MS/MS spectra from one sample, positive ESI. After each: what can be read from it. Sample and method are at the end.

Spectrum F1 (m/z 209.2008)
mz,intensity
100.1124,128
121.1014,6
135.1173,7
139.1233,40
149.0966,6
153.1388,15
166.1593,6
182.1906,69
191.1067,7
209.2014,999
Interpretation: C13H25N2+; most likely C13H24N2 as [M+H]+. No structure assigned. Retention time: 42.2 min.
Peaks: 100.1124 C6H14N+ loss of C7H11N; 121.1014 C9H13+ loss of C4H12N2; 135.1173 C10H15+ loss of C3H10N2; 139.1233 C8H15N2+ loss of C5H10; 153.1388 C9H17N2+ loss of C4H8; 166.1593 C11H20N+ loss of C2H5N; 182.1906 C12H24N+ loss of HCN; 209.2014 precursor

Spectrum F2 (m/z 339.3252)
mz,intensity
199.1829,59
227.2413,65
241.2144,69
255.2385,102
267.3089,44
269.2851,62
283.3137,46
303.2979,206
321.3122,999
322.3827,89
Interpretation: Best ion formula, uncertain: C22H43O2+. Retention time: 42.3 min.

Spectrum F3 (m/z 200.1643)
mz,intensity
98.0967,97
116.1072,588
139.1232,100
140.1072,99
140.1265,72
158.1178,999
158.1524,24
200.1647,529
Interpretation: C11H22NO2+; most likely C11H21NO2 as [M+H]+. No structure assigned. Retention time: 42.3 min.
Peaks: 98.0967 C6H12N+ loss of C5H10O2; 116.1072 C6H14NO+ loss of C5H8O; 140.1072 C8H14NO+ loss of C3H8O; 158.1178 C8H16NO2+ loss of C3H6; 200.1647 precursor

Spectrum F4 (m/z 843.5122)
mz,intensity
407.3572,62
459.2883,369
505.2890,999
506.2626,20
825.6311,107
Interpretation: Best ion formula, uncertain: C46H77NaO10P+. Retention time: 42.3 min.

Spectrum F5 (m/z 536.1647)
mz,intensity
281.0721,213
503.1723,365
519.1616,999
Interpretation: Likely siloxane background ion. This scan alone may not settle the call. Retention time: 42.4 min.

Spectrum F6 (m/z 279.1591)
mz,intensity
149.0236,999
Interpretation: [M+H]+ of C16H22O4; a weak lead is Dibutyl phthalate, CCCCOC(=O)c1ccccc1C(=O)OCCCC or something close to it. Retention time: 42.5 min.
Peaks: 149.0236 C8H5O3+ loss of C8H18O
Chance of each structure for C16H22O4 [M+H]+: Dibutyl phthalate, CCCCOC(=O)c1ccccc1C(=O)OCCCC (0.52); Diisobutyl phthalate, CC(C)COC(=O)c1ccccc1C(=O)OCC(C)C (0.07); MEHP, CCCCC(CC)COC(=O)c1ccccc1C(=O)O (0.05); other (0.36)

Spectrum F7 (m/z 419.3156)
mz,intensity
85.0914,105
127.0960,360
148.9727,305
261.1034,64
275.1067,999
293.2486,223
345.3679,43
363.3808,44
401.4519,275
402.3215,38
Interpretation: Ion formula C26H43O4+; adduct and structure open. This scan alone may not settle the call. Some main peaks are unassigned, so the spectrum may be mixed. Retention time: 42.5 min.

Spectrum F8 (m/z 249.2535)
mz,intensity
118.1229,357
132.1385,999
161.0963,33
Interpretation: Low-mass fragments fit 132.1385 C7H18NO+, 118.1229 C6H16NO+. No formula scored well. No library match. Retention time: 42.5 min.

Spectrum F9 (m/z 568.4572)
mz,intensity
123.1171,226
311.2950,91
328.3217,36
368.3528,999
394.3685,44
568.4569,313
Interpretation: C33H62NO6+; most likely C33H61NO6 as [M+H]+. No structure assigned. Retention time: 42.6 min.
Peaks: 123.1171 C9H15+; 311.2950 C20H39O2+; 368.3528 C23H46NO2+; 394.3685 C25H48NO2+ loss of C8H14O4; 568.4569 precursor
Chance of each structure for C33H61NO6 [M+H]+: CCCCCCCCCCCCCCCCCC(=O)OCCN1C(C)(C)CC(OC(=O)CCC(=O)O)CC1(C)C (in silico) (0.21); other (0.79)

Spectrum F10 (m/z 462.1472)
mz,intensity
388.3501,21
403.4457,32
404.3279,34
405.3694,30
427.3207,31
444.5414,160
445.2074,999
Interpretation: Best ion formula, uncertain: C22H30ClNNaO4S+. This scan alone may not settle the call. Some main peaks are unassigned, so the spectrum may be mixed. Retention time: 42.7 min.

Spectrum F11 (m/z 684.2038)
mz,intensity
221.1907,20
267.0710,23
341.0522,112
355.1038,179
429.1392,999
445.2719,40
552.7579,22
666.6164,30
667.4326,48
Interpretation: Likely siloxane background ion. This scan alone may not settle the call. Retention time: 42.9 min.

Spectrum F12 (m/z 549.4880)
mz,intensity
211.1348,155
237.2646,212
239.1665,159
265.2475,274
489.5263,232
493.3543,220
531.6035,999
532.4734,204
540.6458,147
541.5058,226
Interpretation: Ion formula C35H65O4+; adduct and structure open. This scan alone may not settle the call. Some main peaks are unassigned, so the spectrum may be mixed. Retention time: 42.9 min.

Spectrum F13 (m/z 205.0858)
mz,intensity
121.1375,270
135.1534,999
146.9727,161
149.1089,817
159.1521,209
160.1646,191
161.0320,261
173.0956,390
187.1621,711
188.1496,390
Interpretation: Ion formula C12H13O3+; adduct and structure open. This scan alone may not settle the call. Some main peaks are unassigned, so the spectrum may be mixed. Retention time: 43.0 min.

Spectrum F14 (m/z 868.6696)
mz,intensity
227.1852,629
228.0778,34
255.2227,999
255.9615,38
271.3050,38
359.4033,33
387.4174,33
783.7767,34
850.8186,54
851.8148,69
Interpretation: Best ion formula, uncertain: C46H94NO13+. This scan alone may not settle the call. Some main peaks are unassigned, so the spectrum may be mixed. Retention time: 43.0 min.

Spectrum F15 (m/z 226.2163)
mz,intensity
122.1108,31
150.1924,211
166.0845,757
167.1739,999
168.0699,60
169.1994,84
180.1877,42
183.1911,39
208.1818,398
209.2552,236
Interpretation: Best ion formula, uncertain: C14H28NO+. This scan alone may not settle the call. Some main peaks are unassigned, so the spectrum may be mixed. Retention time: 43.3 min.

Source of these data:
Organism or sample type: Homo sapiens
Instrument: LTQ Orbitrap Velos
Material: primary lung fibroblasts
Method: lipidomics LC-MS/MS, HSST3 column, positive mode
Treatment: mock infection (control)
Time: 24 h
Title: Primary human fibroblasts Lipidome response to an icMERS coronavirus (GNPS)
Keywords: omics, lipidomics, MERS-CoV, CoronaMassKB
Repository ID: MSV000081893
